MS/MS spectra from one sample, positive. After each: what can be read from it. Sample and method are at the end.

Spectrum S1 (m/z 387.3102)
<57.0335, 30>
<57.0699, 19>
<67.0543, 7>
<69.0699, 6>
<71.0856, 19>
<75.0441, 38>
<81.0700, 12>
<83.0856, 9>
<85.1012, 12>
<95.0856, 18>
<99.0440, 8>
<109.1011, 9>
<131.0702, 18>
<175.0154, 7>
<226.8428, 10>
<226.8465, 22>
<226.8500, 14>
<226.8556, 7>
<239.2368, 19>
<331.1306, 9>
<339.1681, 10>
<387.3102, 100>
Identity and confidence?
Ion C22H43O5+, likely [M+H]+ of C22H42O5; structure open. Energy setting: 30.
Peak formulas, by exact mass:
  m/z 57.0335 C3H5O+
  m/z 57.0699 C4H9+
  m/z 67.0543 C5H7+
  m/z 69.0699 C5H9+
  m/z 71.0856 C5H11+
  m/z 75.0441 C3H7O2+
  m/z 81.0700 C6H9+
  m/z 83.0856 C6H11+
  m/z 85.1012 C6H13+
  m/z 95.0856 C7H11+
  m/z 99.0440 C5H7O2+
  m/z 109.1011 C8H13+
  m/z 131.0702 C6H11O3+
  m/z 239.2368 C16H31O+ (loss of C6H12O4)
  m/z 387.3102 C22H43O5+ (precursor)

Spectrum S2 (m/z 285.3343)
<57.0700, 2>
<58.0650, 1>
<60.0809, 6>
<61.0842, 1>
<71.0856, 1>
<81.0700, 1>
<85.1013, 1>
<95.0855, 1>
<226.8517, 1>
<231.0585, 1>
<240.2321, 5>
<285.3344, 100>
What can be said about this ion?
Ion formula C19H42N+; adduct and structure open. What was isolated is the M+1 isotope of that ion. Energy setting: 30.

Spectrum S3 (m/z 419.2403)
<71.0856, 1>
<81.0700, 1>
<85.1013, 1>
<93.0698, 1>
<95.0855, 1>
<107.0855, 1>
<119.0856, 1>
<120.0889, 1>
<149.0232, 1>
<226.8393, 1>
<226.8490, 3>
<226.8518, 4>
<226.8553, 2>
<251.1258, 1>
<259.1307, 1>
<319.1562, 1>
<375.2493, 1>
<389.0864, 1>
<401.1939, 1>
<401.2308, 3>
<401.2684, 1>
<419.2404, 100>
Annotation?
Tentative composition C22H36NaO6+. Energy setting: 30.

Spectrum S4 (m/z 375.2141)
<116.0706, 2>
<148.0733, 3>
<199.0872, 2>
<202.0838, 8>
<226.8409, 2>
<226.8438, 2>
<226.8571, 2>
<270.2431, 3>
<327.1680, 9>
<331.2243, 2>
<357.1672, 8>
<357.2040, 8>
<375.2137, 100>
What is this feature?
Tentative composition C20H32NaO5+. Energy setting: 30.

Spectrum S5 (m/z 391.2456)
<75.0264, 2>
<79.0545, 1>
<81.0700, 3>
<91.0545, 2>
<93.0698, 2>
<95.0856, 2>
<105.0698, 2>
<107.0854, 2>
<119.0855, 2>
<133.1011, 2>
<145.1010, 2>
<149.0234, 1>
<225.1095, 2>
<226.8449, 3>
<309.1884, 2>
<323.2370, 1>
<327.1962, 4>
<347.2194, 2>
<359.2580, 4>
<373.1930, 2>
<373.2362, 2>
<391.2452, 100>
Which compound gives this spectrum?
Precursor loses H2O to 373.2362. Low-mass fragments fit 145.1010 C11H13+, 133.1011 C10H13+, 119.0855 C9H11+, 107.0854 C8H11+, 105.0698 C8H9+, 95.0856 C7H11+, 93.0698 C7H9+, 91.0545 C7H7+, 81.0700 C6H9+, 79.0545 C6H7+. Often a marker: 91.0545 (benzyl or tropylium); isomers are possible. No formula scored well. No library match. Energy setting: 30.

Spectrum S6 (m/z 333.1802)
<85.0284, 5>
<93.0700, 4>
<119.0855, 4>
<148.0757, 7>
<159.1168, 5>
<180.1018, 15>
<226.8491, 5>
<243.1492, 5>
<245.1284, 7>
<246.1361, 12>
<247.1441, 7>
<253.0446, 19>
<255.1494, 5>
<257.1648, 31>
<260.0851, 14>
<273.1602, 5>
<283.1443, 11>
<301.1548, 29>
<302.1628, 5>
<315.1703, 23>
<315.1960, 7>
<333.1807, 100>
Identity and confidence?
Precursor loses H2O to 315.1703, CH4O to 301.1548, C2H4O2 to 273.1602. Formula candidates: C18H25N2O4+ 0.87. If right, neutral C18H24N2O4, [M+H]+. Assuming C18H25N2O4+: peaks explained: 315.1703 C18H23N2O3+, 301.1548 C17H21N2O3+, 283.1443 C17H19N2O2+, 273.1602 C16H21N2O2+, 257.1648 C16H21N2O+, 255.1494 C16H19N2O+, 247.1441 C14H19N2O2+, 245.1284 C14H17N2O2+, 243.1492 C15H19N2O+, 180.1018 C10H14NO2+, 159.1168 C12H15+, 148.0757 C9H10NO+, 119.0855 C9H11+, 93.0700 C7H9+, 85.0284 C4H5O2+. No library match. Energy setting: 30.

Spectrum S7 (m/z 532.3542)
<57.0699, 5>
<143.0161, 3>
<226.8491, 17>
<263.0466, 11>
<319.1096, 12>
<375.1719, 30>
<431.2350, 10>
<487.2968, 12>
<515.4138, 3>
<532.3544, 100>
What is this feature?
Precursor loses C2H7N to 487.2968. Low-mass fragments fit 57.0699 C4H9+. No formula scored well. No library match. Energy setting: 30.

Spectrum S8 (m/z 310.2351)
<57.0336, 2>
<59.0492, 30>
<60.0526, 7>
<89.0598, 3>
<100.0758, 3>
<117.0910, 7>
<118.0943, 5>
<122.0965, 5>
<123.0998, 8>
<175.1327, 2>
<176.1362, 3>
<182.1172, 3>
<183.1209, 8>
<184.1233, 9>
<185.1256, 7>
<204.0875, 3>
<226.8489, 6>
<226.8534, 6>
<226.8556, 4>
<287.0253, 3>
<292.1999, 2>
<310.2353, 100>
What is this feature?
Ion formula C16H33NNaO3+; adduct and structure open. Another ion of the same compound would help confirm this. Energy setting: 30.

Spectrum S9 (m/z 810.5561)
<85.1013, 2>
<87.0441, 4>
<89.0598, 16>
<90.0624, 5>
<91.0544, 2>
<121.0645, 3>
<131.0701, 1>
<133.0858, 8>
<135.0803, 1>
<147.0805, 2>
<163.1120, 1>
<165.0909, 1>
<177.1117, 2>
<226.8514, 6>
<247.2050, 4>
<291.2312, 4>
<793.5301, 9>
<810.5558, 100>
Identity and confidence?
[M+NH4]+ of C41H76O14; a weak lead is CCCCCCCCCc1ccc(OCCOCCOCCOCCOCCOCCOCCOCCOCCOCCOCCOCCOCCO)cc1 or something close to it. Energy setting: 30.
Peak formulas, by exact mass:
  m/z 85.1013 C6H13+
  m/z 87.0441 C4H7O2+
  m/z 89.0598 C4H9O2+
  m/z 91.0544 C7H7+
  m/z 121.0645 C8H9O+
  m/z 131.0701 C6H11O3+
  m/z 133.0858 C6H13O3+
  m/z 135.0803 C9H11O+
  m/z 147.0805 C10H11O+
  m/z 163.1120 C11H15O+
  m/z 165.0909 C10H13O2+
  m/z 177.1117 C8H17O4+
  m/z 247.2050 C17H27O+
  m/z 291.2312 C19H31O2+
  m/z 793.5301 C41H77O14+ (loss of NH3)
  m/z 810.5558 C41H80NO14+ (precursor)
Ranked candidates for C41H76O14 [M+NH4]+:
  CCCCCCCCCc1ccc(OCCOCCOCCOCCOCCOCCOCCOCCOCCOCCOCCOCCOCCO)cc1 0.23
  CCCCCCC(C)(C)c1ccc(OCCOCCOCCOCCOCCOCCOCCOCCOCCOCCOCCOCCOCCO)cc1 0.05
  CCC(C)CCC(CC)c1ccc(OCCOCCOCCOCCOCCOCCOCCOCCOCCOCCOCCOCCOCCO)cc1 0.05
  CCCCCC(C)(CC)c1ccc(OCCOCCOCCOCCOCCOCCOCCOCCOCCOCCOCCOCCOCCO)cc1 0.03
  not listed 0.64

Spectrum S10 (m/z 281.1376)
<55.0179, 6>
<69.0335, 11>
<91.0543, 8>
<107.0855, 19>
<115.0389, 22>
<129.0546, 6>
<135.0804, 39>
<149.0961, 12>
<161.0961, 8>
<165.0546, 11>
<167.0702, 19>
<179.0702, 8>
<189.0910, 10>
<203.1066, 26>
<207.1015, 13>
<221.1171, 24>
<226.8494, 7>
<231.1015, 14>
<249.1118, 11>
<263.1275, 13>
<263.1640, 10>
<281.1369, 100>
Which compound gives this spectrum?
Tentative composition C15H21O5+. Energy setting: 30.
Peak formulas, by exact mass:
  m/z 55.0179 C3H3O+
  m/z 69.0335 C4H5O+
  m/z 91.0543 C7H7+ (loss of C8H14O5)
  m/z 107.0855 C8H11+ (loss of C7H10O5)
  m/z 115.0389 C5H7O3+ (loss of C10H14O2)
  m/z 129.0546 C6H9O3+ (loss of C9H12O2)
  m/z 135.0804 C9H11O+ (loss of C6H10O4)
  m/z 149.0961 C10H13O+ (loss of C5H8O4)
  m/z 161.0961 C11H13O+ (loss of C4H8O4)
  m/z 165.0546 C9H9O3+ (loss of C6H12O2)
  m/z 167.0702 C9H11O3+ (loss of C6H10O2)
  m/z 179.0702 C10H11O3+ (loss of C5H10O2)
  m/z 189.0910 C12H13O2+ (loss of C3H8O3)
  m/z 203.1066 C13H15O2+ (loss of C2H6O3)
  m/z 207.1015 C12H15O3+ (loss of C3H6O2)
  m/z 221.1171 C13H17O3+ (loss of C2H4O2)
  m/z 231.1015 C14H15O3+ (loss of CH6O2)
  m/z 249.1118 C14H17O4+ (loss of CH4O)
  m/z 263.1275 C15H19O4+ (loss of H2O)
  m/z 281.1369 C15H21O5+ (precursor)

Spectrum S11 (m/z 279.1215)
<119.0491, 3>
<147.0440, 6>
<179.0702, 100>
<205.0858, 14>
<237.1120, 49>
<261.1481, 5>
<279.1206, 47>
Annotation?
Precursor loses C2H2O to 237.1120. Formula candidates: C10H20ClN4O3+ 0.12. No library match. Energy setting: 30.

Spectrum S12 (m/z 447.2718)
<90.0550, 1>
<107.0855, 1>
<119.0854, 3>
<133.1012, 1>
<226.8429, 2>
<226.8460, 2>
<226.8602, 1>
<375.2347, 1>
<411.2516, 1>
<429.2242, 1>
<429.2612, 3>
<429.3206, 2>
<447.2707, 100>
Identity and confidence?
Tentative composition C24H40NaO6+. Energy setting: 30.

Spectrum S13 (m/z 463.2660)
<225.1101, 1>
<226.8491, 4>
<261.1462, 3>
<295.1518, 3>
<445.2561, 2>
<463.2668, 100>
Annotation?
Tentative composition C24H40NaO7+. Energy setting: 30.
Peak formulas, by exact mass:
  m/z 225.1101 C10H18NaO4+
  m/z 261.1462 C14H22NaO3+
  m/z 295.1518 C14H24NaO5+ (loss of C10H16O2)
  m/z 445.2561 C24H38NaO6+ (loss of H2O)
  m/z 463.2668 C24H40NaO7+ (precursor)

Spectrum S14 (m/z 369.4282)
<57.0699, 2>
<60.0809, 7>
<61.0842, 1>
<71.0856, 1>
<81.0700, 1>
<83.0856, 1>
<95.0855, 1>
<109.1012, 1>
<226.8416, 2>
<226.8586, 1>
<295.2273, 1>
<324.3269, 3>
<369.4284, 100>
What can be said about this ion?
Ion formula C25H54N+; adduct and structure open. What was isolated is the M+1 isotope of that ion. Energy setting: 30.

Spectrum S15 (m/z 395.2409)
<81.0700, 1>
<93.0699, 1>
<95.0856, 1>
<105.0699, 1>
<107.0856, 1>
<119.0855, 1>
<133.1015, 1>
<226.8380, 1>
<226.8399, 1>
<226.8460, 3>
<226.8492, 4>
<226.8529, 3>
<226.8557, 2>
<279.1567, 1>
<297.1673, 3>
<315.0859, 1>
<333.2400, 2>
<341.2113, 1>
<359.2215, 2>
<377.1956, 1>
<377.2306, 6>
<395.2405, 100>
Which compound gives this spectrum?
Precursor loses H2O to 377.2306. Low-mass fragments fit 133.1015 C10H13+, 119.0855 C9H11+, 107.0856 C8H11+, 105.0699 C8H9+, 95.0856 C7H11+, 93.0699 C7H9+, 81.0700 C6H9+. No formula scored well. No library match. Energy setting: 30.

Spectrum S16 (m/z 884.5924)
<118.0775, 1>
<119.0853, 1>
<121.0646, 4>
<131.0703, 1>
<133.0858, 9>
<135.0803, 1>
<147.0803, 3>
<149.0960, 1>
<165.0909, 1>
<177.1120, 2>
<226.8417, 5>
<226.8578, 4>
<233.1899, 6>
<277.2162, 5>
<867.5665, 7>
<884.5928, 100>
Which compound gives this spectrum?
Precursor loses NH3 to 867.5665. Low-mass fragments fit 165.0909 C10H13O2+, 149.0960 C10H13O+, 135.0803 C9H11O+, 133.0858 C6H13O3+, 131.0703 C6H11O3+, 121.0646 C8H9O+, 119.0853 C9H11+. Often a marker: 133.0858 (polyethylene glycol unit); isomers are possible. No formula scored well. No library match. Energy setting: 30.

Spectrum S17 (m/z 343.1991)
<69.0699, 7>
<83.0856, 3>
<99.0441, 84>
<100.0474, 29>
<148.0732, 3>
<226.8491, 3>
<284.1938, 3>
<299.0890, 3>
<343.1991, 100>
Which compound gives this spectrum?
Tentative composition C18H28N2NaO3+. Another ion of the same compound would help confirm this. Energy setting: 30.
Peak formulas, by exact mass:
  m/z 69.0699 C5H9+
  m/z 99.0441 C5H7O2+
  m/z 343.1991 C18H28N2NaO3+ (precursor)

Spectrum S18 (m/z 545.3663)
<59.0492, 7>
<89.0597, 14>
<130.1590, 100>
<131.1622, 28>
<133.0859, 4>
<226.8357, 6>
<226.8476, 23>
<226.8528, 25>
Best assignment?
Low-mass fragments fit 130.1590 C8H20N+, 89.0597 C4H9O2+, 59.0492 C3H7O+. No formula scored well. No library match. Energy setting: 30.

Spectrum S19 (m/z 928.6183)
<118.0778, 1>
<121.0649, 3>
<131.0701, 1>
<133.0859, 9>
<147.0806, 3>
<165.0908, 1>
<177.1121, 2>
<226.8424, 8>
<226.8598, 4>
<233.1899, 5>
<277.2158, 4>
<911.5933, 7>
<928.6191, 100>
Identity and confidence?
Precursor loses NH3 to 911.5933. Low-mass fragments fit 133.0859 C6H13O3+, 131.0701 C6H11O3+, 121.0649 C8H9O+. Often a marker: 133.0859 (polyethylene glycol unit); isomers are possible. No formula scored well. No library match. Energy setting: 30.

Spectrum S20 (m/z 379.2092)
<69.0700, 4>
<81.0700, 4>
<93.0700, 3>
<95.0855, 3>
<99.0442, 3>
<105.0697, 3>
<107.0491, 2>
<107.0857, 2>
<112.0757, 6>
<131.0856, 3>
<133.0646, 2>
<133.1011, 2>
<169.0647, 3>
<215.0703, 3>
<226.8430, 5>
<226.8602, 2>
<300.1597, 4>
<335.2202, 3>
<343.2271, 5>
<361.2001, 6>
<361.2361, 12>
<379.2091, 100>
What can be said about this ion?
Precursor loses CO2 to 335.2202. Low-mass fragments fit 133.1011 C10H13+, 131.0856 C10H11+, 112.0757 C6H10NO+, 107.0857 C8H11+, 107.0491 C7H7O+, 105.0697 C8H9+, 99.0442 C5H7O2+, 95.0855 C7H11+, 93.0700 C7H9+, 81.0700 C6H9+, 69.0700 C5H9+. No formula scored well. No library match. Energy setting: 30.

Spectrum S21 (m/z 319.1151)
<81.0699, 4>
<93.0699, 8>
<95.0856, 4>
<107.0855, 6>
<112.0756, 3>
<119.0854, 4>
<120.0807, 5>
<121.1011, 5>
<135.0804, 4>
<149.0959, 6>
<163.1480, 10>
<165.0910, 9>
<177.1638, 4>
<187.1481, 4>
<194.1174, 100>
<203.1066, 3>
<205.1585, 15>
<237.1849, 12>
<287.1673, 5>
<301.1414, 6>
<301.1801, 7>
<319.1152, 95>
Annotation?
Tentative composition C15H20NaO6+. Another ion of the same compound would help confirm this. Energy setting: 30.

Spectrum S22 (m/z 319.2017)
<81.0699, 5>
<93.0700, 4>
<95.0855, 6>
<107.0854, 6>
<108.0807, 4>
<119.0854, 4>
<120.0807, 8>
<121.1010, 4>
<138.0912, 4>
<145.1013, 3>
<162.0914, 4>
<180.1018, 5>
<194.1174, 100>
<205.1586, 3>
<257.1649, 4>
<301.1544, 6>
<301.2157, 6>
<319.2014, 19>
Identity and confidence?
Low-mass fragments fit 120.0807 C8H10N+, 107.0854 C8H11+, 95.0855 C7H11+. Formula candidates: C18H27N2O3+ 0.38. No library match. Energy setting: 30.
